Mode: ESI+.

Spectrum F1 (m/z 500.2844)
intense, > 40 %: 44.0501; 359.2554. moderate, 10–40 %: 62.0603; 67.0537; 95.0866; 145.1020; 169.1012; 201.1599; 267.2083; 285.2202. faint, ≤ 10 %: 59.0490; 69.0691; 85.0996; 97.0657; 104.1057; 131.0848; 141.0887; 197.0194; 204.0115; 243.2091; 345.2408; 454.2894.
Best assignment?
By mass alone: 169.1012 C13H13+, 145.1020 C11H13+, 104.1057 C5H14NO+, 97.0657 C6H9O+, 95.0866 C7H11+, 69.0691 C5H9+, 67.0537 C5H7+, 62.0603 C2H8NO+, 59.0490 C3H7O+, 44.0501 C2H6N+. No confident formula. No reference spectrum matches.

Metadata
Species: Homo sapiens
Mass spectrometer: 6545 Q-TOF LC/MS
Study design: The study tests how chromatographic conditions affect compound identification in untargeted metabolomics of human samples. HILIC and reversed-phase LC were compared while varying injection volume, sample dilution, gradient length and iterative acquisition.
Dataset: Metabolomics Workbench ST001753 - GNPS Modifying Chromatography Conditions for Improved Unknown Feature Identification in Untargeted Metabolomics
